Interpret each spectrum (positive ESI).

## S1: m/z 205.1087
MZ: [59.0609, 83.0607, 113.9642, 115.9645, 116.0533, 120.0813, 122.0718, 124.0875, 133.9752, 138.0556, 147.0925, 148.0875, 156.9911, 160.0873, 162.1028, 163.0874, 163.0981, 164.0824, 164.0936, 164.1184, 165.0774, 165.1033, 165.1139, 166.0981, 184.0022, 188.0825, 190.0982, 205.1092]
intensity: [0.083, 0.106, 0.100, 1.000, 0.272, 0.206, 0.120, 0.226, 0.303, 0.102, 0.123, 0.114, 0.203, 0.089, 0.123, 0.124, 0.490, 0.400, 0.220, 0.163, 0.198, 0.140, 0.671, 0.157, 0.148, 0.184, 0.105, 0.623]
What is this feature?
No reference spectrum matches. Formula: undetermined. Losses from the precursor: NH3 to 188.0825, C2H2O to 163.0981, HNCO to 162.1028. By mass alone: 165.1139 C8H13N4+, 164.0936 C7H10N5+, 163.0981 C8H11N4+, 162.1028 C9H12N3+, 160.0873 C9H10N3+, 148.0875 C8H10N3+, 147.0925 C9H11N2+, 138.0556 C7H8NO2+, 124.0875 C6H10N3+, 122.0718 C6H8N3+, 120.0813 C8H10N+, 83.0607 C4H7N2+, 59.0609 C2H7N2+. Often a marker: 120.0813 (phenylalanine immonium); isomers are possible. Retention 7.1 min.

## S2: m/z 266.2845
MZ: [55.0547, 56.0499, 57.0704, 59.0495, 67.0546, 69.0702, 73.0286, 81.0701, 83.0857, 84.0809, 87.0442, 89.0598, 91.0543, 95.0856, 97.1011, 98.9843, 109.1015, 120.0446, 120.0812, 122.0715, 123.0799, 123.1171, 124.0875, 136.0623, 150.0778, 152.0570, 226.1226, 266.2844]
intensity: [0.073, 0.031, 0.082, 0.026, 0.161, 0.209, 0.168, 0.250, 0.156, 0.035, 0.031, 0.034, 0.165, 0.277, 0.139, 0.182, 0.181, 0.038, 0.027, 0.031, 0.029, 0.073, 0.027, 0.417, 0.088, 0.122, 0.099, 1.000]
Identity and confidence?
Ion formula C18H36N+; adduct and structure open. (p = 0.97). Retention 6.2 min.
Assigned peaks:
55.0547 C4H7+
56.0499 C3H6N+
57.0704 C4H9+
67.0546 C5H7+ loss of C13H29N
69.0702 C5H9+ loss of C13H27N
81.0701 C6H9+ loss of C12H27N
83.0857 C6H11+ loss of C12H25N
84.0809 C5H10N+ loss of C13H26
95.0856 C7H11+ loss of C11H25N
97.1011 C7H13+ loss of C11H23N
109.1015 C8H13+ loss of C10H23N
123.1171 C9H15+ loss of C9H21N
266.2844 precursor

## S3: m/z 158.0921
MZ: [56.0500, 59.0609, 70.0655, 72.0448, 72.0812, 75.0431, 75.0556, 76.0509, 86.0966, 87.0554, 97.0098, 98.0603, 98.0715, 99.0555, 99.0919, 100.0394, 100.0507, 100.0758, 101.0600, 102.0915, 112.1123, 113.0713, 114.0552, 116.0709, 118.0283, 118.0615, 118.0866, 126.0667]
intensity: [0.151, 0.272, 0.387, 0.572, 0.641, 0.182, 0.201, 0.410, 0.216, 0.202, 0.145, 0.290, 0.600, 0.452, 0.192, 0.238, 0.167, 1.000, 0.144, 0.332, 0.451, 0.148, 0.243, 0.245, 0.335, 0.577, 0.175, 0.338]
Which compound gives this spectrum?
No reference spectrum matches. Candidate ion formulas, none certain: C6H12N3O2+ (90% of fragment height). Top candidate: [M+H]+ of C6H11N3O2. If C6H12N3O2+: peaks explained: 126.0667 C5H8N3O+, 118.0866 C5H12NO2+, 118.0615 C3H8N3O2+, 116.0709 C5H10NO2+, 114.0552 C5H8NO2+, 113.0713 C5H9N2O+, 102.0915 C5H12NO+, 101.0600 C5H9O2+, 100.0758 C5H10NO+, 100.0507 C3H6N3O+, 100.0394 C4H6NO2+, 99.0919 C5H11N2+, 99.0555 C4H7N2O+, 98.0715 C4H8N3+, 98.0603 C5H8NO+, 87.0554 C3H7N2O+, 86.0966 C5H12N+, 75.0556 C2H7N2O+, 72.0812 C4H10N+, 72.0448 C3H6NO+, 70.0655 C4H8N+, 59.0609 C2H7N2+, 56.0500 C3H6N+. Losses from the precursor: CH4O to 126.0667, CH3NO to 113.0713, C2H4O2 to 98.0715. Retention 6.9 min.

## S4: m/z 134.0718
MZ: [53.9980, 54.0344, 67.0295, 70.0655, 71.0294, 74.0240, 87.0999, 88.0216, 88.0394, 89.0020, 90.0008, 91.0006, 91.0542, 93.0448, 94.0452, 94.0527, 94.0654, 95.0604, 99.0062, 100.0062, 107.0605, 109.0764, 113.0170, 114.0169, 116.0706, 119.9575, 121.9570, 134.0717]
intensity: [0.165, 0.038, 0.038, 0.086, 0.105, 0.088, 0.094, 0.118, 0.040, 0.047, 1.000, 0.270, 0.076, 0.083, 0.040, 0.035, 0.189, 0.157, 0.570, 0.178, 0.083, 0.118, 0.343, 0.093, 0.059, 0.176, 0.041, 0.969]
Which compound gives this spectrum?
Best ion formula, uncertain: C7H8N3+. Another ion of the same compound would help confirm this. Some main peaks are unassigned, so the spectrum may be mixed. Retention 6.7 min.

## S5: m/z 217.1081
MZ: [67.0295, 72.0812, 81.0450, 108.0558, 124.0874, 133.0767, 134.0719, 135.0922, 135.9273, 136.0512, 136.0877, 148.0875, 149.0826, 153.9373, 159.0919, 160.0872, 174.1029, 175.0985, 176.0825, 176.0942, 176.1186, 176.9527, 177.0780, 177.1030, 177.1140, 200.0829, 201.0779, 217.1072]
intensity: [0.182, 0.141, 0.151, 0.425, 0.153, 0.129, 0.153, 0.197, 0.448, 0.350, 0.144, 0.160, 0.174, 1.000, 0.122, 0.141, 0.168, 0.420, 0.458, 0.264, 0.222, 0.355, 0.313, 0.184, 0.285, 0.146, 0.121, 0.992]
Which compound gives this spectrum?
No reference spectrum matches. Formula: undetermined. Losses from the precursor: NH3 to 200.0829, C2H2O to 175.0985, HNCO to 174.1029. By mass alone: 174.1029 C10H12N3+, 160.0872 C9H10N3+, 159.0919 C10H11N2+, 149.0826 C7H9N4+, 148.0875 C8H10N3+, 136.0877 C7H10N3+, 135.0922 C8H11N2+, 134.0719 C7H8N3+, 133.0767 C8H9N2+, 124.0874 C6H10N3+, 108.0558 C5H6N3+, 81.0450 C4H5N2+, 72.0812 C4H10N+, 67.0295 C3H3N2+. Retention 7.5 min.

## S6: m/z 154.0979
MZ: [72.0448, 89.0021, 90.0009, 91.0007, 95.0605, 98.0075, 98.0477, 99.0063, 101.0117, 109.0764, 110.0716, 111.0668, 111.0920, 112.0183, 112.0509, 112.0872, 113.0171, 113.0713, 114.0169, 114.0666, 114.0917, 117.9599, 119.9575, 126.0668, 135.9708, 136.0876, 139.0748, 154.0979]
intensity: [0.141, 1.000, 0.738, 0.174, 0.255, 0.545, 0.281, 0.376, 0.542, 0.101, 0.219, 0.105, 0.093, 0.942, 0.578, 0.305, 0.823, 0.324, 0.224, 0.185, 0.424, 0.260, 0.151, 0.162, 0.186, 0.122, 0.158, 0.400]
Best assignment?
Ion formula C7H12N3O+; adduct and structure open. Some main peaks are unassigned, so the spectrum may be mixed. Retention 7.2 min.

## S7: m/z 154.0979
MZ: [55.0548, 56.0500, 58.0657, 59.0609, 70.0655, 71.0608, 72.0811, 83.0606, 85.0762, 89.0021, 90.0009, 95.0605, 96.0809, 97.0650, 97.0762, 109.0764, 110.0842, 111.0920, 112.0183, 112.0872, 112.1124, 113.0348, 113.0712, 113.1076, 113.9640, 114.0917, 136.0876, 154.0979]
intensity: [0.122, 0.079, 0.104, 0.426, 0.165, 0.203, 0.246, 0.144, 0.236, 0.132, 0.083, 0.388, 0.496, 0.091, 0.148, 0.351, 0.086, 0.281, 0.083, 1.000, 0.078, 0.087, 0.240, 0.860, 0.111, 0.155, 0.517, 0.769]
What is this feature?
C7H12N3O+; most likely C7H11N3O as [M+H]+. No structure assigned. (p = 0.85). Retention 7.7 min.
Assigned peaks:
55.0548 C4H7+ loss of C3H5N3O
56.0500 C3H6N+ loss of C4H6N2O
58.0657 C3H8N+ loss of C4H4N2O
59.0609 C2H7N2+ loss of C5H5NO
70.0655 C4H8N+ loss of C3H4N2O
71.0608 C3H7N2+ loss of C4H5NO
72.0811 C4H10N+ loss of C3H2N2O
83.0606 C4H7N2+ loss of C3H5NO
85.0762 C4H9N2+ loss of C3H3NO
95.0605 C5H7N2+ loss of C2H5NO
96.0809 C6H10N+ loss of CH2N2O
97.0762 C5H9N2+ loss of C2H3NO
109.0764 C6H9N2+ loss of CH3NO
111.0920 C6H11N2+ loss of HNCO
112.0872 C5H10N3+ loss of C2H2O
113.0712 C5H9N2O+ loss of C2H3N
114.0917 C6H12NO+ loss of CN2
136.0876 C7H10N3+ loss of H2O
154.0979 precursor
Possible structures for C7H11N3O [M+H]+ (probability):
N-Acetylhistamine, CC(=O)NCCc1c[nH]cn1: 17%
none of these: 83%

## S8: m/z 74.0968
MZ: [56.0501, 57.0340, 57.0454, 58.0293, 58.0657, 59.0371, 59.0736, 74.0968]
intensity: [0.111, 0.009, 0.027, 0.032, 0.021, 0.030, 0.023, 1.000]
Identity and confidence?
C4H12N+; most likely C4H11N as [M+H]+. No structure assigned. Retention 7.0 min.

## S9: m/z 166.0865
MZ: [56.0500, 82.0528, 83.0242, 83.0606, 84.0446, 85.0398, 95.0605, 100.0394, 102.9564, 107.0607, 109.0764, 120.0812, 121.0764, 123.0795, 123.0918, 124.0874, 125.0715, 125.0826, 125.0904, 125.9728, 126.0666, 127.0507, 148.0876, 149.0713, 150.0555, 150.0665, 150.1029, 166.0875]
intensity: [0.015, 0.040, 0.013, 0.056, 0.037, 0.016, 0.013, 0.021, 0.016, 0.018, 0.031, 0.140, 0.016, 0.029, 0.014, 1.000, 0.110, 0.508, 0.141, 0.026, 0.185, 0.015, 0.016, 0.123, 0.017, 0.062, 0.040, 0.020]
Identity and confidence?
Best ion formula, uncertain: C9H12NO2+. Retention 6.6 min.

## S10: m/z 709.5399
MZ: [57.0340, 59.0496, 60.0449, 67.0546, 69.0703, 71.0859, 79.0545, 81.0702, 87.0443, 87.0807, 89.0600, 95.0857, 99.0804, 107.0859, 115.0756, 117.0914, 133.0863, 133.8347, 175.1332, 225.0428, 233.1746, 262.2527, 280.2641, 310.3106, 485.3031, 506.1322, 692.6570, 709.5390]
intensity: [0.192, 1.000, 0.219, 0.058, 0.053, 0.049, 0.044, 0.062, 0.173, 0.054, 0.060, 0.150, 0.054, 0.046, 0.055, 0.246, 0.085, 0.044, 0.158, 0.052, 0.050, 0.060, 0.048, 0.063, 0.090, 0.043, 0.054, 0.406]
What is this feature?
Best ion formula, uncertain: C40H78KO7+. Another ion of the same compound would help confirm this. (p = 0.71). Retention 6.3 min.
Assigned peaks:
57.0340 C3H5O+
59.0496 C3H7O+
67.0546 C5H7+
69.0703 C5H9+
71.0859 C5H11+
79.0545 C6H7+
81.0702 C6H9+
87.0443 C4H7O2+
87.0807 C5H11O+
95.0857 C7H11+
99.0804 C6H11O+
107.0859 C8H11+
115.0756 C6H11O2+
117.0914 C6H13O2+
175.1332 C9H19O3+
233.1746 C12H25O4+
709.5390 precursor

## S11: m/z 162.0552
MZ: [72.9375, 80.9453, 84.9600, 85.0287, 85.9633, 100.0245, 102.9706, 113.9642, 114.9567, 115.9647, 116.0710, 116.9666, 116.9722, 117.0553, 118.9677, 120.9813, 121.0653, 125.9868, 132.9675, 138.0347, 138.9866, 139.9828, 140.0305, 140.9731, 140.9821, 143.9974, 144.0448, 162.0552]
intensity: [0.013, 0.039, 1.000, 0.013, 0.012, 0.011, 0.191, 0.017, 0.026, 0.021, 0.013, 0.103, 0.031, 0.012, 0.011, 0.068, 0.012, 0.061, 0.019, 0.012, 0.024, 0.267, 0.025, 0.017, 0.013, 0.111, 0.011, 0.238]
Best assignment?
Likely metal adduct ion. (p = 0.53). Retention 8.3 min.

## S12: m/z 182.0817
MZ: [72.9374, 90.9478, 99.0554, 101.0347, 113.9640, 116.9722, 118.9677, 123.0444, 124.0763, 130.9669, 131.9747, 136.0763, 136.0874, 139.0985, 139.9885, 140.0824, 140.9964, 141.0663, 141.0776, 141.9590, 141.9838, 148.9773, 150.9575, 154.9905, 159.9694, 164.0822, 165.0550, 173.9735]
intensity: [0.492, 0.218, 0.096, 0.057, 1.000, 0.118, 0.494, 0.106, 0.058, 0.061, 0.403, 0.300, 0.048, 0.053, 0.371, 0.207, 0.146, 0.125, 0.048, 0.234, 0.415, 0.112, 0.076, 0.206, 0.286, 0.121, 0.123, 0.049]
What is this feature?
Best ion formula, uncertain: C9H12NO3+. This spectrum alone may not be enough to confirm it. Some main peaks are unassigned, so the spectrum may be mixed. Retention 6.0 min.

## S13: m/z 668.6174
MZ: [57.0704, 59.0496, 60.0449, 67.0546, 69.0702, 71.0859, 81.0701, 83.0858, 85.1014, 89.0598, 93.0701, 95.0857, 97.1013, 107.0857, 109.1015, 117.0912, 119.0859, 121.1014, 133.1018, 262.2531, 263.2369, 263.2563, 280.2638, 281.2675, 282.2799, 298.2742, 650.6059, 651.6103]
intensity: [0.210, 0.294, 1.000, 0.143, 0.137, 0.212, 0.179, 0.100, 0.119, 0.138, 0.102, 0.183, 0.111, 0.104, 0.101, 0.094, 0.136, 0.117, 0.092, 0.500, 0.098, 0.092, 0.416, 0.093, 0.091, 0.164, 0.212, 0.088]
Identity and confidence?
C41H82NO5+; most likely C41H81NO5 as [M+H]+. No structure assigned. (p = 0.86). Retention 6.2 min.
Assigned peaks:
57.0704 C4H9+
59.0496 C3H7O+
60.0449 C2H6NO+
67.0546 C5H7+
69.0702 C5H9+
71.0859 C5H11+
81.0701 C6H9+
83.0858 C6H11+
85.1014 C6H13+
93.0701 C7H9+
95.0857 C7H11+
97.1013 C7H13+
107.0857 C8H11+
109.1015 C8H13+
117.0912 C6H13O2+
119.0859 C9H11+
133.1018 C10H13+
262.2531 C18H32N+
263.2369 C18H31O+
280.2638 C18H34NO+
282.2799 C18H36NO+
298.2742 C18H36NO2+

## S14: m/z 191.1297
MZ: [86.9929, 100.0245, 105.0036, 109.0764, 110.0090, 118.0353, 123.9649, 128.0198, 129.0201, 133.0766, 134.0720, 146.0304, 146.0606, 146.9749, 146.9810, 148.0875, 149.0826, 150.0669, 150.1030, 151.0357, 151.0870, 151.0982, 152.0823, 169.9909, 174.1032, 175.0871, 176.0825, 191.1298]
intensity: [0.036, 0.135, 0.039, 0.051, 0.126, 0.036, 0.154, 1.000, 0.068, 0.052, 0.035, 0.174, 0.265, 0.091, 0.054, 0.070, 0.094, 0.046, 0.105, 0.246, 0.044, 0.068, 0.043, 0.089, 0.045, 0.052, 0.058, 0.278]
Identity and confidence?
Best ion formula, uncertain: C10H15N4+. This spectrum alone may not be enough to confirm it. Some main peaks are unassigned, so the spectrum may be mixed. Retention 7.7 min.

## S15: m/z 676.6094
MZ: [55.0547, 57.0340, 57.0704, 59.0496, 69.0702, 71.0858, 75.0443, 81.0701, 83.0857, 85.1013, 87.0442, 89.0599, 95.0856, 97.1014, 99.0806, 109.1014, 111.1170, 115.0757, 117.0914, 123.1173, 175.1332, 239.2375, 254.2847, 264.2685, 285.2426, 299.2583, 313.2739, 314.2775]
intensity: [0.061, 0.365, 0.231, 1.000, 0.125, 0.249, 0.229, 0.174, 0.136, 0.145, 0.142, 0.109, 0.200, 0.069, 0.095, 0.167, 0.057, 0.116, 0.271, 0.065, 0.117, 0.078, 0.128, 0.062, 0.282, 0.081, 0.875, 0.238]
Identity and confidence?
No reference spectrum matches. Candidate ion formulas, none certain: C39H82NO7+ (95% of fragment height). If C39H82NO7+: assigned ions: 313.2739 C19H37O3+, 299.2583 C18H35O3+, 285.2426 C17H33O3+, 264.2685 C18H34N+, 254.2847 C17H36N+, 239.2375 C16H31O+, 175.1332 C9H19O3+, 123.1173 C9H15+, 117.0914 C6H13O2+, 115.0757 C6H11O2+, 111.1170 C8H15+, 109.1014 C8H13+, 99.0806 C6H11O+, 97.1014 C7H13+, 95.0856 C7H11+, 87.0442 C4H7O2+, 85.1013 C6H13+, 83.0857 C6H11+, 81.0701 C6H9+, 75.0443 C3H7O2+, 71.0858 C5H11+, 69.0702 C5H9+, 59.0496 C3H7O+, 57.0704 C4H9+, 57.0340 C3H5O+, 55.0547 C4H7+. Retention 6.3 min.

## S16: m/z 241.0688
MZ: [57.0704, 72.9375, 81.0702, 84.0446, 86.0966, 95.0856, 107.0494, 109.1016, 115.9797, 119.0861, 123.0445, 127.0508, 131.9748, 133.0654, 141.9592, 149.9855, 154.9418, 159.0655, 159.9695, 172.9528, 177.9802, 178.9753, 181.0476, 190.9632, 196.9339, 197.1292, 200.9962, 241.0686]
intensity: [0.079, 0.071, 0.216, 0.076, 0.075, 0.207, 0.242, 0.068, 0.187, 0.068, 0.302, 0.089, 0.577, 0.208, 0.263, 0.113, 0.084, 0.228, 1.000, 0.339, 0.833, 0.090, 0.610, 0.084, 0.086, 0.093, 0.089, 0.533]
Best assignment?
Ion formula C9H14NaO6+; adduct and structure open. Some main peaks are unassigned, so the spectrum may be mixed. Retention 9.0 min.

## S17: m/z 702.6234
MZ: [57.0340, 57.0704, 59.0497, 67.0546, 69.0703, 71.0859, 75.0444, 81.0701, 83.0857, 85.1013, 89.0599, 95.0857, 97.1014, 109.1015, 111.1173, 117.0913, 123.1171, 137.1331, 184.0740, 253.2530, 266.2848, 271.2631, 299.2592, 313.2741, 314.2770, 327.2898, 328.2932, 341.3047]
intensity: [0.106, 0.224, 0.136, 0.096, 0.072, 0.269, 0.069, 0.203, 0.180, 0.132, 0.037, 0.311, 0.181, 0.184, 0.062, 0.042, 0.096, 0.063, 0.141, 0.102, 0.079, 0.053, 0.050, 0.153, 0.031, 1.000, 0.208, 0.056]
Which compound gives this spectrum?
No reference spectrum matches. Candidate ion formulas, none certain: C41H84NO7+ (95% of fragment height). If C41H84NO7+: fragment formulas: 341.3047 C21H41O3+, 327.2898 C20H39O3+, 313.2741 C19H37O3+, 299.2592 C18H35O3+, 271.2631 C17H35O2+, 266.2848 C18H36N+, 253.2530 C17H33O+, 137.1331 C10H17+, 123.1171 C9H15+, 117.0913 C6H13O2+, 111.1173 C8H15+, 109.1015 C8H13+, 97.1014 C7H13+, 95.0857 C7H11+, 85.1013 C6H13+, 83.0857 C6H11+, 81.0701 C6H9+, 75.0444 C3H7O2+, 71.0859 C5H11+, 69.0703 C5H9+, 67.0546 C5H7+, 59.0497 C3H7O+, 57.0704 C4H9+, 57.0340 C3H5O+. Retention 6.9 min.

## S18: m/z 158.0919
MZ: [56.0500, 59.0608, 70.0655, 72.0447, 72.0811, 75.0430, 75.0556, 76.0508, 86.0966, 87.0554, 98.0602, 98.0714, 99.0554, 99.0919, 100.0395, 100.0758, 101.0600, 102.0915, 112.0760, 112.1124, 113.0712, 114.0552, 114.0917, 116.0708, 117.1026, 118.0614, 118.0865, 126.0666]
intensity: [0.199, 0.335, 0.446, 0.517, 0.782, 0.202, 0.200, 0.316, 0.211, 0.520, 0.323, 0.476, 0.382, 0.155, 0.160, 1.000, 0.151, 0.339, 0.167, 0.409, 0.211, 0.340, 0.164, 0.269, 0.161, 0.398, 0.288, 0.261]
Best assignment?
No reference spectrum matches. Formula: undetermined. Losses from the precursor: CH4O to 126.0666, CH3NO to 113.0712, C2H4O2 to 98.0714. By mass alone: 126.0666 C5H8N3O+, 116.0708 C5H10NO2+, 114.0917 C6H12NO+, 114.0552 C5H8NO2+, 113.0712 C5H9N2O+, 112.0760 C6H10NO+, 102.0915 C5H12NO+, 101.0600 C5H9O2+, 100.0758 C5H10NO+, 100.0395 C4H6NO2+, 99.0919 C5H11N2+, 99.0554 C4H7N2O+, 98.0714 C4H8N3+, 98.0602 C5H8NO+, 87.0554 C3H7N2O+, 86.0966 C5H12N+, 75.0556 C2H7N2O+, 72.0811 C4H10N+, 72.0447 C3H6NO+, 70.0655 C4H8N+, 59.0608 C2H7N2+, 56.0500 C3H6N+. Often a marker: 86.0966 (leucine or isoleucine immonium), 70.0655 (proline immonium); isomers are possible. Retention 6.2 min.

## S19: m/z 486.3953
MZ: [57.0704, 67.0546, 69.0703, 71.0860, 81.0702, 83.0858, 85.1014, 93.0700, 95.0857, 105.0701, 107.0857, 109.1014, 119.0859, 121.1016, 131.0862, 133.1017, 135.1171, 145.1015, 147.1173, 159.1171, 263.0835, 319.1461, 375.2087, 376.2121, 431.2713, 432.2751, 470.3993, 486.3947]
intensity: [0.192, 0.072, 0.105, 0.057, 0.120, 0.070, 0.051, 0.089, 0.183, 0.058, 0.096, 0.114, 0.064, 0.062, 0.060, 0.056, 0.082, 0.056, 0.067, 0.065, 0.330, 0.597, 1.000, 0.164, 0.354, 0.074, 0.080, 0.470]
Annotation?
Best ion formula, uncertain: C31H52NO3+. Another ion of the same compound would help confirm this. Some main peaks are unassigned, so the spectrum may be mixed. Retention 6.1 min.

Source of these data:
Species: Mus musculus
Mass spectrometer: Q-Exactive
Material: feces
Title: assorted dataset
Repository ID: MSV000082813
